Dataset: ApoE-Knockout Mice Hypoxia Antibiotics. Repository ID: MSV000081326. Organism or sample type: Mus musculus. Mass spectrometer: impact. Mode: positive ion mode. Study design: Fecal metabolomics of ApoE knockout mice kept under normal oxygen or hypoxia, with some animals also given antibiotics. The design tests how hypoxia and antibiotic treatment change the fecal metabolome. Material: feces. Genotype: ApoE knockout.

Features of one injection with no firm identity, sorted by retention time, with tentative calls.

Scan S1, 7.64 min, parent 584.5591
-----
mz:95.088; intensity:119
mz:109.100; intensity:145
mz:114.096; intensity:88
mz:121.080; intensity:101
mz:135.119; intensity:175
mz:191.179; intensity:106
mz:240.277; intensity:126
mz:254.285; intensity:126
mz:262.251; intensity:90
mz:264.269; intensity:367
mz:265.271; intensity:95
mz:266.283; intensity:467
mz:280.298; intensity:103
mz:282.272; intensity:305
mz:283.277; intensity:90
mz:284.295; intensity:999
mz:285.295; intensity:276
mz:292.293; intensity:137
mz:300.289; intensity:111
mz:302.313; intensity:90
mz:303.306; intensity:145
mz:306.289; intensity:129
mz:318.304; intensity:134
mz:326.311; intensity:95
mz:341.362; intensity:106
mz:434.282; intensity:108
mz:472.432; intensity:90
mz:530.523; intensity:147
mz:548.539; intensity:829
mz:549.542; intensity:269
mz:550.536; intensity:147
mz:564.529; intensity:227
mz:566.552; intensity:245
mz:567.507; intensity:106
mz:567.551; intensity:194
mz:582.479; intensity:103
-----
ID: Likely the lipid Cer 36:0;O3 (C36H73NO4, [M+H]+).

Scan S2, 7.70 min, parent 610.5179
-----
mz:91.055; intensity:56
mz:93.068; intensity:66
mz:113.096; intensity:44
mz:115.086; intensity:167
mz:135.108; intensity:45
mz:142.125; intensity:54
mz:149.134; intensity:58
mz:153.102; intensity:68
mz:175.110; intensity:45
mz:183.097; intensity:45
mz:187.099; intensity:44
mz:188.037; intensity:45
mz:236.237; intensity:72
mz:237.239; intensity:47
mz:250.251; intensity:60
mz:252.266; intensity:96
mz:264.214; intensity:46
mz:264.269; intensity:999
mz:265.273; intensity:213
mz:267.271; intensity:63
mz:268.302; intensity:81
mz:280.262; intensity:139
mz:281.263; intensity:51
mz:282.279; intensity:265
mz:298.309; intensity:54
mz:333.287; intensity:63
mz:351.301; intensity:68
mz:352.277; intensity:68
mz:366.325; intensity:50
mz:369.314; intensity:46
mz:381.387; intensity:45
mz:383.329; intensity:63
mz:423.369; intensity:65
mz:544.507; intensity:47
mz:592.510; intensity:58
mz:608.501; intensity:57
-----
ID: Tentative composition C40H68NO3+.

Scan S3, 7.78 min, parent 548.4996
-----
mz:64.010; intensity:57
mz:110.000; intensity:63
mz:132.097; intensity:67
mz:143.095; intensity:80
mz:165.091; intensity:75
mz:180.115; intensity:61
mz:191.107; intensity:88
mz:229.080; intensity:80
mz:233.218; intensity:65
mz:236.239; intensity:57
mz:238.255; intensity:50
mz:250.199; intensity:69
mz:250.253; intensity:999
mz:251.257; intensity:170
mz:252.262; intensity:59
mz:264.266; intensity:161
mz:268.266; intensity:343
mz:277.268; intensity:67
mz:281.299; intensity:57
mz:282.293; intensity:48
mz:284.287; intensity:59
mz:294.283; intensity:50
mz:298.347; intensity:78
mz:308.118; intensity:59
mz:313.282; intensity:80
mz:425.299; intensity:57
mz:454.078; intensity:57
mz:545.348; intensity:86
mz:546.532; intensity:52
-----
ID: A weak lead: Cer 35:3;O2, C35H65NO3, [M+H]+. A better scan would help confirm this. (p = 0.52).
Peak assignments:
- m/z 250.253 C17H32N+
- m/z 298.347 C20H44N+

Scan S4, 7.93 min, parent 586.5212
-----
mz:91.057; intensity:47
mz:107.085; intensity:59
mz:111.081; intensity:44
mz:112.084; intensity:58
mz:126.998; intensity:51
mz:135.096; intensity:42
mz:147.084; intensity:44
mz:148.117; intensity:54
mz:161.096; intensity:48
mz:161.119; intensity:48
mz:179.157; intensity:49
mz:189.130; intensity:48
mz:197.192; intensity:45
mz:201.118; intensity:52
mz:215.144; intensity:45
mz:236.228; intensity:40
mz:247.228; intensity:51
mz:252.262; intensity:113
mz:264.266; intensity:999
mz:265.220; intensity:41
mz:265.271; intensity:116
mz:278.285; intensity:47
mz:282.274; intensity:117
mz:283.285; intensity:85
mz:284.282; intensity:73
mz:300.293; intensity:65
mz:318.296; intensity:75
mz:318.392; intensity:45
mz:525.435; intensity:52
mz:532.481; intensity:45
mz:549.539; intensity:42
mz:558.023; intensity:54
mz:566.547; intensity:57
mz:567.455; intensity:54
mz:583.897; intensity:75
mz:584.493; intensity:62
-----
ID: Tentative composition C38H68NO3+. A better scan would help confirm this.
